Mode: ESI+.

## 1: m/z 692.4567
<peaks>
{57.070, 10%} "C4H9+"
{59.050, 5%} "C3H7O+"
{71.086, 26%} "C5H11+"
{85.101, 17%} "C6H13+"
{87.044, 44%} "C4H7O2+"
{89.060, 22%} "C4H9O2+"
{103.039, 100%} "C4H7O3+"
{121.065, 11%} "C8H9O+"
{131.070, 10%} "C6H11O3+"
{133.086, 13%} "C6H13O3+"
{135.080, 3%}
{147.065, 10%} "C6H11O4+"
{147.080, 7%} "C10H11O+"
{149.096, 3%}
{165.091, 6%} "C10H13O2+"
{175.096, 6%} "C8H15O4+"
{247.205, 14%} "C17H27O+"
{291.231, 17%} "C19H31O2+"
</peaks>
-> [M+NH4]+ of C35H62O12; a weak lead is CCCCCCCCCc1ccc(OCCOCCOCCOCCOCCOCCOCCOCCOCCOCC(=O)O)cc1 or something close to it. (p = 0.53). It comes off at 411 s.
Candidates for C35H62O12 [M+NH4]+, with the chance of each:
  CCCCCCCCCc1ccc(OCCOCCOCCOCCOCCOCCOCCOCCOCCOCC(=O)O)cc1 0.42
  CCC(C)CCC(CC)c1ccc(OCCOCCOCCOCCOCCOCCOCCOCCOCCOCC(=O)O)cc1 0.06
  none of these 0.52

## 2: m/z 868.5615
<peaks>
{57.070, 12%} "C4H9+"
{59.049, 3%}
{71.086, 24%} "C5H11+"
{85.101, 16%} "C6H13+"
{87.044, 32%} "C4H7O2+"
{89.060, 31%} "C4H9O2+"
{103.039, 100%} "C4H7O3+"
{121.064, 9%} "C8H9O+"
{131.070, 9%} "C6H11O3+"
{133.086, 14%} "C6H13O3+"
{147.065, 5%} "C6H11O4+"
{147.080, 10%} "C10H11O+"
{149.095, 3%}
{177.112, 4%}
{235.117, 4%}
{247.206, 18%} "C17H27O+"
{291.231, 15%} "C19H31O2+"
{335.260, 3%}
</peaks>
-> [M+NH4]+ of C43H78O16; best candidate, uncertain: CCCCCCCCCc1ccc(OCCOCCOCCOCCOCCOCCOCCOCCOCCOCCOCCOCCOCCOCC(=O)O)cc1. Class: Phenol ethers. (p = 0.63). It comes off at 409 s.
Candidates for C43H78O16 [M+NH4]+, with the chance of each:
  CCCCCCCCCc1ccc(OCCOCCOCCOCCOCCOCCOCCOCCOCCOCCOCCOCCOCCOCC(=O)O)cc1 0.63
  CCC(C)CCC(CC)c1ccc(OCCOCCOCCOCCOCCOCCOCCOCCOCCOCCOCCOCCOCCOCC(=O)O)cc1 0.07
  none of these 0.30

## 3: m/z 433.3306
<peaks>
{85.065, 5%} "C5H9O+"
{109.102, 4%} "C8H13+"
{113.059, 6%} "C6H9O2+"
{145.101, 6%} "C11H13+"
{147.116, 10%} "C11H15+"
{159.117, 7%} "C12H15+"
{161.132, 10%} "C12H17+"
{173.133, 6%} "C13H17+"
{179.037, 9%}
{196.064, 5%}
{255.210, 57%} "C19H27+ loss of C8H18O4"
{256.214, 6%}
{273.221, 100%} "C19H29O+ loss of C8H16O3"
{274.224, 10%}
{357.278, 8%} "C24H37O2+ loss of C3H8O2"
{358.242, 4%}
{415.320, 27%} "C27H43O3+ loss of H2O"
{433.331, 13%} "C27H45O4+ precursor"
</peaks>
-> [M+H]+ of C27H44O4; a weak lead is Barbourgenin, CC1C2C(CC3C4CCC5CC(O)CCC5(C)C4CCC32C)OC12CCC(CO)CO2 or something close to it. (p = 0.51). It comes off at 408 s.

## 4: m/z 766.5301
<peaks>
{57.070, 13%} "C4H9+"
{71.086, 32%} "C5H11+"
{85.101, 19%} "C6H13+"
{87.044, 27%} "C4H7O2+"
{89.060, 100%} "C4H9O2+"
{121.065, 14%} "C8H9O+"
{131.070, 9%} "C6H11O3+"
{133.086, 59%} "C6H13O3+"
{135.080, 3%}
{147.080, 10%} "C10H11O+"
{149.096, 4%} "C10H13O+"
{163.112, 5%} "C11H15O+"
{165.091, 8%} "C10H13O2+"
{175.097, 4%} "C8H15O4+"
{177.112, 16%} "C8H17O4+"
{209.117, 3%}
{247.205, 19%} "C17H27O+"
{291.231, 23%} "C19H31O2+"
</peaks>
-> [M+NH4]+ of C39H72O13; a weak lead is CCCCCCCCCc1ccc(OCCOCCOCCOCCOCCOCCOCCOCCOCCOCCOCCOCCO)cc1 or something close to it. (p = 0.52). It comes off at 409 s.
Candidates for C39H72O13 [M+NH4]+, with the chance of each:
  CCCCCCCCCc1ccc(OCCOCCOCCOCCOCCOCCOCCOCCOCCOCCOCCOCCO)cc1 0.33
  CCCCCCC(C)(C)c1ccc(OCCOCCOCCOCCOCCOCCOCCOCCOCCOCCOCCOCCO)cc1 0.04
  none of these 0.63

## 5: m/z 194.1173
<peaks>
{58.066, 19%} "C3H8N+ loss of C8H8O2"
{70.942, 1%}
{71.952, 14%}
{81.070, 2%}
{107.049, 4%} "C7H7O+ loss of C4H9NO"
{109.101, 2%}
{111.968, 14%}
{112.967, 5%}
{112.978, 6%}
{119.085, 2%}
{129.979, 8%}
{130.966, 4%}
{130.989, 7%}
{135.044, 66%} "C8H7O2+ loss of C3H9N"
{135.117, 4%} "C10H15+ loss of CHNO2"
{148.977, 5%}
{175.148, 4%}
{194.117, 100%} "C11H16NO2+ precursor"
</peaks>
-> C11H16NO2+; most likely C11H16NO2 as [M]+. No structure assigned. (p = 0.80). It comes off at 399 s.
Candidates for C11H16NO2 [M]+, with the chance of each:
  (4-carboxyphenyl)methyl-trimethylazanium, C[N+](C)(C)Cc1ccc(C(=O)O)cc1 0.48
  (3-carboxyphenyl)methyl-trimethylazanium, C[N+](C)(C)Cc1cccc(C(=O)O)c1 0.03
  none of these 0.49

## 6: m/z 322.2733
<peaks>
{62.060, 100%} "C2H8NO+"
{67.054, 6%} "C5H7+"
{79.054, 3%}
{81.070, 10%} "C6H9+"
{93.070, 5%} "C7H9+"
{95.085, 9%} "C7H11+"
{107.085, 5%} "C8H11+"
{109.101, 6%} "C8H13+"
{121.101, 5%} "C9H13+"
{123.117, 3%}
{135.117, 4%}
{149.132, 3%}
{159.117, 3%}
{173.133, 2%}
{243.211, 4%}
{261.221, 5%} "C18H29O+ loss of C2H7NO"
{304.262, 3%}
{322.274, 20%} "C20H36NO2+ precursor"
</peaks>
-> A weak lead: NAE 18:3, C20H35NO2, [M+H]+. (p = 0.98). It comes off at 394 s.

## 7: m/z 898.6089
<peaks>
{57.070, 6%} "C4H9+"
{71.086, 27%} "C5H11+"
{85.101, 14%} "C6H13+"
{87.044, 30%} "C4H7O2+"
{89.060, 100%} "C4H9O2+"
{113.876, 3%}
{121.065, 6%} "C8H9O+"
{122.939, 3%}
{131.070, 7%} "C6H11O3+"
{133.086, 56%} "C6H13O3+"
{147.081, 5%} "C10H11O+"
{149.096, 3%}
{177.112, 8%} "C8H17O4+"
{198.818, 4%}
{247.206, 18%} "C17H27O+"
{291.231, 21%} "C19H31O2+"
{391.129, 4%}
{644.405, 3%}
</peaks>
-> [M+NH4]+ of C45H84O16; a weak lead is CCCCCCCCCc1ccc(OCCOCCOCCOCCOCCOCCOCCOCCOCCOCCOCCOCCOCCOCCOCCO)cc1 or something close to it. (p = 0.53). It comes off at 408 s.
Candidates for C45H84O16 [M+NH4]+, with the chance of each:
  CCCCCCCCCc1ccc(OCCOCCOCCOCCOCCOCCOCCOCCOCCOCCOCCOCCOCCOCCOCCO)cc1 0.38
  CCCCCCCCCc1ccccc1OCCOCCOCCOCCOCCOCCOCCOCCOCCOCCOCCOCCOCCOCCOCCO 0.06
  CCC(C)CCC(CC)c1ccc(OCCOCCOCCOCCOCCOCCOCCOCCOCCOCCOCCOCCOCCOCCOCCO)cc1 0.04
  CCCCCCC(C)(C)c1ccc(OCCOCCOCCOCCOCCOCCOCCOCCOCCOCCOCCOCCOCCOCCOCCO)cc1 0.04
  CCCCCC(C)(CC)c1ccc(OCCOCCOCCOCCOCCOCCOCCOCCOCCOCCOCCOCCOCCOCCOCCO)cc1 0.03
  none of these 0.45

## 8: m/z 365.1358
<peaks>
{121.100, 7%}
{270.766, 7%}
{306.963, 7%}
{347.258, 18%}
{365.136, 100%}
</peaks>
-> Ion formula probably C20H22NaO5+. This scan alone may not settle the call. It comes off at 393 s.

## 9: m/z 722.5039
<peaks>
{57.070, 15%} "C4H9+"
{71.086, 36%} "C5H11+"
{73.065, 2%}
{85.101, 21%} "C6H13+"
{87.044, 22%} "C4H7O2+"
{89.060, 100%} "C4H9O2+"
{121.065, 11%} "C8H9O+"
{131.070, 7%} "C6H11O3+"
{133.086, 58%} "C6H13O3+"
{147.080, 9%} "C10H11O+"
{149.096, 4%} "C10H13O+"
{163.112, 3%}
{165.091, 4%} "C10H13O2+"
{175.096, 2%}
{177.112, 12%} "C8H17O4+"
{247.205, 18%} "C17H27O+"
{291.231, 20%} "C19H31O2+"
{335.257, 4%}
</peaks>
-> [M+NH4]+ of C37H68O12; a weak lead is CCCCCCCCCc1ccc(OCCOCCOCCOCCOCCOCCOCCOCCOCCOCCOCCO)cc1 or something close to it. (p = 0.53). It comes off at 408 s.
Candidates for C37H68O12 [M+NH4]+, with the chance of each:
  CCCCCCCCCc1ccc(OCCOCCOCCOCCOCCOCCOCCOCCOCCOCCOCCO)cc1 0.37
  CCCCCCC(C)(C)c1ccc(OCCOCCOCCOCCOCCOCCOCCOCCOCCOCCOCCO)cc1 0.11
  CCC(C)CCC(CC)c1ccc(OCCOCCOCCOCCOCCOCCOCCOCCOCCOCCOCCO)cc1 0.06
  none of these 0.46

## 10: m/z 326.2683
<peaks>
{57.070, 12%} "C4H9+"
{67.055, 12%} "C5H7+"
{69.070, 18%} "C5H9+"
{76.039, 100%} "C2H6NO2+"
{81.070, 22%} "C6H9+"
{83.086, 23%} "C6H11+"
{95.085, 28%} "C7H11+"
{97.101, 20%} "C7H13+"
{107.086, 13%} "C8H11+"
{109.102, 15%} "C8H13+"
{121.101, 18%} "C9H13+"
{123.117, 5%} "C9H15+"
{135.117, 21%} "C10H15+ loss of C9H21NO3"
{149.133, 13%} "C11H17+ loss of C8H19NO3"
{233.226, 13%} "C17H29+ loss of C2H7NO3"
{251.239, 5%}
{265.272, 8%}
{326.270, 21%} "C19H36NO3+ precursor"
</peaks>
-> Probably FA 17:1 amide of glycine, C19H35NO3, as [M+H]+. (p = 0.75). It comes off at 410 s.

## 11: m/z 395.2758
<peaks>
{77.951, 4%}
{95.086, 6%} "C7H11+"
{105.070, 5%} "C8H9+"
{107.085, 5%} "C8H11+"
{119.086, 5%} "C9H11+"
{155.010, 6%}
{161.132, 7%} "C12H17+"
{337.204, 5%}
{395.277, 100%} "C21H40NaO5+ precursor"
</peaks>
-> Ion formula probably C21H40NaO5+. This ion alone may not settle the call. (p = 0.65). It comes off at 400 s.

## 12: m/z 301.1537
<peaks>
{93.070, 3%} "C7H9+"
{95.085, 4%} "C7H11+"
{107.085, 4%} "C8H11+ loss of C9H10N2O3"
{109.101, 4%} "C8H13+ loss of C9H8N2O3"
{121.101, 2%} "C9H13+ loss of C8H8N2O3"
{135.116, 12%} "C10H15+ loss of C7H6N2O3"
{145.101, 3%} "C11H13+ loss of C6H8N2O3"
{147.117, 4%} "C11H15+ loss of C6H6N2O3"
{149.133, 3%} "C11H17+ loss of C6H4N2O3"
{161.132, 4%} "C12H17+ loss of C5H4N2O3"
{173.132, 4%} "C13H17+ loss of C4H4N2O3"
{187.148, 3%} "C14H19+ loss of C3H2N2O3"
{189.163, 3%} "C14H21+ loss of C3N2O3"
{214.147, 3%} "C14H18N2+•"
{258.154, 3%}
{273.159, 21%} "C16H21N2O2+ loss of CO"
{283.242, 11%}
{301.154, 100%} "C17H21N2O3+ precursor"
</peaks>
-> Ion formula probably C17H21N2O3+. This scan alone may not settle the call. (p = 0.72). It comes off at 399 s.

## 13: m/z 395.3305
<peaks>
{81.070, 8%} "C6H9+"
{95.086, 20%} "C7H11+"
{98.984, 13%}
{105.070, 7%} "C8H9+"
{107.086, 7%} "C8H11+"
{109.101, 7%} "C8H13+"
{119.085, 9%} "C9H11+"
{123.044, 8%}
{133.101, 6%} "C10H13+"
{135.117, 7%} "C10H15+"
{137.060, 6%}
{147.117, 7%} "C11H15+"
{163.148, 5%} "C12H19+"
{173.132, 6%} "C13H17+"
{175.148, 10%} "C13H19+"
{189.163, 6%} "C14H21+"
{298.719, 6%}
{395.332, 100%} "C28H43O+ precursor"
</peaks>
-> Ion formula probably C28H43O+. (p = 0.53). It comes off at 398 s.

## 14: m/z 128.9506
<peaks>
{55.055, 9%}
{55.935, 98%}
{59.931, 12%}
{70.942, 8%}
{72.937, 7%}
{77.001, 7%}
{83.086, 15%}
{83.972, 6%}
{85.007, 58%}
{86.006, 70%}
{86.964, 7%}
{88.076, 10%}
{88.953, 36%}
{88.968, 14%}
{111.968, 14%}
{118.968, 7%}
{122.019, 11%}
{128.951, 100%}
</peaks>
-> Likely inorganic or metal-containing ion. This scan alone may not settle the call. (p = 0.78). It comes off at 393 s.

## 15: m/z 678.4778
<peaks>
{57.070, 15%} "C4H9+"
{71.086, 34%} "C5H11+"
{85.101, 23%} "C6H13+"
{87.044, 20%} "C4H7O2+"
{89.060, 100%} "C4H9O2+"
{121.065, 15%} "C8H9O+"
{131.070, 7%} "C6H11O3+"
{133.086, 60%} "C6H13O3+"
{147.080, 9%} "C10H11O+"
{149.096, 4%} "C10H13O+"
{163.111, 3%}
{165.091, 9%} "C10H13O2+"
{175.097, 3%}
{177.112, 15%} "C8H17O4+"
{247.205, 21%} "C17H27O+"
{273.221, 3%}
{291.231, 24%} "C19H31O2+"
{335.258, 3%}
</peaks>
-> [M+NH4]+ of C35H64O11; a weak lead is CCCCCCCCCc1ccc(OCCOCCOCCOCCOCCOCCOCCOCCOCCOCCO)cc1 or something close to it. (p = 0.52). It comes off at 411 s.
Candidates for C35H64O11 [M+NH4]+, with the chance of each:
  CCCCCCCCCc1ccc(OCCOCCOCCOCCOCCOCCOCCOCCOCCOCCO)cc1 0.18
  CCCCCCC(C)(C)c1ccc(OCCOCCOCCOCCOCCOCCOCCOCCOCCOCCO)cc1 0.14
  CC(C)CC(C)CC(C)c1ccc(OCCOCCOCCOCCOCCOCCOCCOCCOCCOCCO)cc1 0.06
  none of these 0.62

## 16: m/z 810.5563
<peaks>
{57.070, 15%} "C4H9+"
{71.086, 30%} "C5H11+"
{73.065, 3%}
{85.101, 20%} "C6H13+"
{87.044, 29%} "C4H7O2+"
{89.060, 100%} "C4H9O2+"
{93.070, 3%}
{121.065, 10%} "C8H9O+"
{131.070, 9%} "C6H11O3+"
{133.086, 55%} "C6H13O3+"
{147.081, 8%} "C10H11O+"
{149.096, 4%}
{165.091, 5%} "C10H13O2+"
{175.096, 3%}
{177.112, 14%} "C8H17O4+"
{191.106, 3%}
{247.205, 17%} "C17H27O+"
{291.231, 19%} "C19H31O2+"
</peaks>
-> [M+NH4]+ of C41H76O14; a weak lead is CCCCCCCCCc1ccc(OCCOCCOCCOCCOCCOCCOCCOCCOCCOCCOCCOCCOCCO)cc1 or something close to it. (p = 0.52). It comes off at 407 s.
Candidates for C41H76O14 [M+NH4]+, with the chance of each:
  CCCCCCCCCc1ccc(OCCOCCOCCOCCOCCOCCOCCOCCOCCOCCOCCOCCOCCO)cc1 0.23
  CCCCCCC(C)(C)c1ccc(OCCOCCOCCOCCOCCOCCOCCOCCOCCOCCOCCOCCOCCO)cc1 0.05
  CCC(C)CCC(CC)c1ccc(OCCOCCOCCOCCOCCOCCOCCOCCOCCOCCOCCOCCOCCO)cc1 0.05
  CCCCCC(C)(CC)c1ccc(OCCOCCOCCOCCOCCOCCOCCOCCOCCOCCOCCOCCOCCO)cc1 0.03
  none of these 0.64

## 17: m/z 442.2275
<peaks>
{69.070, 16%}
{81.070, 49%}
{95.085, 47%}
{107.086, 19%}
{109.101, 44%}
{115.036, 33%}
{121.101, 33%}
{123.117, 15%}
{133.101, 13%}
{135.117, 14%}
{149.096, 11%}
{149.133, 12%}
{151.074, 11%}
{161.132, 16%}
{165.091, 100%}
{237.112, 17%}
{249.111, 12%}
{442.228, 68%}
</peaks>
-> [M+Na]+ of C24H34O6; best candidate, uncertain: COCC(Cc1ccc(OC)c(OC)c1)C(COC)Cc1ccc(OC)c(OC)c1. What was isolated is the M+1 isotope of that ion. (p = 0.54). It comes off at 402 s.

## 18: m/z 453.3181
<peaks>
{115.036, 36%} "C3H8NaO3+"
{361.272, 4%}
{453.318, 100%} "C24H46NaO6+ precursor"
</peaks>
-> C24H46NaO6+; most likely C24H46O6 as [M+Na]+. No structure assigned. (p = 0.99). It comes off at 396 s.

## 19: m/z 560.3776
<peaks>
{57.070, 15%} "C4H9+"
{71.086, 28%} "C5H11+"
{85.101, 20%} "C6H13+"
{87.044, 62%} "C4H7O2+"
{89.060, 16%} "C4H9O2+"
{103.039, 100%} "C4H7O3+"
{121.065, 23%} "C8H9O+"
{131.070, 26%} "C6H11O3+"
{133.086, 12%} "C6H13O3+"
{135.080, 11%} "C9H11O+"
{147.065, 10%} "C6H11O4+"
{165.091, 14%} "C10H13O2+"
{175.097, 15%} "C8H15O4+"
{179.106, 8%} "C11H15O2+"
{209.117, 6%} "C12H17O3+"
{247.205, 14%} "C17H27O+"
{285.169, 9%} "C15H25O5+"
{291.231, 22%} "C19H31O2+"
</peaks>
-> [M+NH4]+ of C29H50O9; a weak lead is CCCCCCCCCc1ccc(OCCOCCOCCOCCOCCOCCOCC(=O)O)cc1 or something close to it. (p = 0.52). It comes off at 412 s.
Candidates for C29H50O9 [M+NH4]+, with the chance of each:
  CCCCCCCCCc1ccc(OCCOCCOCCOCCOCCOCCOCC(=O)O)cc1 0.36
  CCC(C)CCC(CC)c1ccc(OCCOCCOCCOCCOCCOCCOCC(=O)O)cc1 0.08
  none of these 0.56

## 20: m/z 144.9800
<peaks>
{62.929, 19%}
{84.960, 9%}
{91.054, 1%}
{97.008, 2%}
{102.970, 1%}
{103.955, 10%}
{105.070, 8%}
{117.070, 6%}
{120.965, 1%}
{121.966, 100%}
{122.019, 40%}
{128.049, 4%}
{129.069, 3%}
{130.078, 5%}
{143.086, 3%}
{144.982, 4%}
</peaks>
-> Likely inorganic or metal-containing ion. (p = 0.80). It comes off at 397 s.

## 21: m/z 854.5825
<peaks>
{57.070, 15%} "C4H9+"
{71.086, 32%} "C5H11+"
{73.065, 4%} "C4H9O+"
{85.101, 18%} "C6H13+"
{87.044, 33%} "C4H7O2+"
{89.060, 100%} "C4H9O2+"
{117.091, 4%}
{121.065, 11%} "C8H9O+"
{131.070, 10%} "C6H11O3+"
{133.086, 58%} "C6H13O3+"
{147.080, 9%} "C10H11O+"
{149.096, 4%} "C10H13O+"
{163.111, 4%} "C11H15O+"
{165.091, 6%} "C10H13O2+"
{175.096, 6%} "C8H15O4+"
{177.112, 14%} "C8H17O4+"
{247.206, 17%} "C17H27O+"
{291.231, 20%} "C19H31O2+"
</peaks>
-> [M+NH4]+ of C43H80O15; a weak lead is CCCCCCCCCc1ccc(OCCOCCOCCOCCOCCOCCOCCOCCOCCOCCOCCOCCOCCOCCO)cc1 or something close to it. (p = 0.52). It comes off at 407 s.
Candidates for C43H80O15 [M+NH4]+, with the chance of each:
  CCCCCCCCCc1ccc(OCCOCCOCCOCCOCCOCCOCCOCCOCCOCCOCCOCCOCCOCCO)cc1 0.33
  CCC(C)CCC(CC)c1ccc(OCCOCCOCCOCCOCCOCCOCCOCCOCCOCCOCCOCCOCCOCCO)cc1 0.06
  CCCCCCC(C)(C)c1ccc(OCCOCCOCCOCCOCCOCCOCCOCCOCCOCCOCCOCCOCCOCCO)cc1 0.04
  none of these 0.57

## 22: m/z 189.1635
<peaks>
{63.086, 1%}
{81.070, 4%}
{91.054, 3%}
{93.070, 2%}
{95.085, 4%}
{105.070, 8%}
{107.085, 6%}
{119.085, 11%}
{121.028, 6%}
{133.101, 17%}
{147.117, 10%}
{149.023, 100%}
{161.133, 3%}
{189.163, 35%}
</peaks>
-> Ion formula probably C14H21+. Much of the strong signal is not assigned to this ion. It comes off at 403 s.

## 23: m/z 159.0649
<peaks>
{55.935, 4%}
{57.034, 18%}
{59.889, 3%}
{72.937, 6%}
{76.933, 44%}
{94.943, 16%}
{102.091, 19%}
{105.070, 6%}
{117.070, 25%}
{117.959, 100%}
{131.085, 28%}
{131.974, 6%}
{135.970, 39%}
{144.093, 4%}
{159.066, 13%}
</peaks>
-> Likely inorganic or metal-containing ion. This scan alone may not settle the call. (p = 0.78). It comes off at 391 s.

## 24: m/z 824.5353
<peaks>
{57.070, 8%} "C4H9+"
{59.050, 4%}
{71.086, 27%} "C5H11+"
{85.101, 15%} "C6H13+"
{87.044, 37%} "C4H7O2+"
{89.060, 24%} "C4H9O2+"
{103.039, 100%} "C4H7O3+"
{121.065, 8%} "C8H9O+"
{131.070, 7%} "C6H11O3+"
{133.086, 16%} "C6H13O3+"
{147.065, 8%} "C6H11O4+"
{147.080, 6%} "C10H11O+"
{191.107, 5%} "C12H15O2+"
{247.206, 14%} "C17H27O+"
{291.231, 4%} "C19H31O2+"
{396.419, 5%} "C26H54NO+"
{703.375, 5%}
{808.984, 4%}
</peaks>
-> [M+NH4]+ of C41H74O15; best candidate, uncertain: CCCCCCCCCc1ccc(OCCOCCOCCOCCOCCOCCOCCOCCOCCOCCOCCOCCOCC(=O)O)cc1. (p = 0.63). It comes off at 412 s.
Candidates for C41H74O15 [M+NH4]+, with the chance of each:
  CCCCCCCCCc1ccc(OCCOCCOCCOCCOCCOCCOCCOCCOCCOCCOCCOCCOCC(=O)O)cc1 0.63
  CCC(C)CCC(CC)c1ccc(OCCOCCOCCOCCOCCOCCOCCOCCOCCOCCOCCOCCOCC(=O)O)cc1 0.06
  CCCCCCCCc1ccc(OCCOCCOCCOCCOCCOCCOCCOCCOCCOCCOCCOCCOCC(=O)OC)cc1 0.03
  none of these 0.28

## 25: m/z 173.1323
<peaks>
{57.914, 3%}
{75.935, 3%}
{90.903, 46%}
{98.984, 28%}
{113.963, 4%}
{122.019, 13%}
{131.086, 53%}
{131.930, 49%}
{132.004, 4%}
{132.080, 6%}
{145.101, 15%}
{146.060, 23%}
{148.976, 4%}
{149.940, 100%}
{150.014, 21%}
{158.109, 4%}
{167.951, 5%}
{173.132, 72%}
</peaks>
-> Ion formula probably C13H17+. Much of the strong signal is not assigned to this ion. It comes off at 399 s.

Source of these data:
Sample origin: Mus musculus
MS platform: Q Exactive
Preparation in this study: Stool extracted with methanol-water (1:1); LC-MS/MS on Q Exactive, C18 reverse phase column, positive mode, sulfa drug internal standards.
Sample: treatment: BBS (control); latitude and longitude as deposited: 42.06 N, 87.67 W; extract: methanol-water (1:1); method: C18 reverse phase, positive mode, Q Exactive; material: stool; strain: C57BL/6N; sleep: ad libitum; time: surgery
Dataset: ONR Primary - Stool
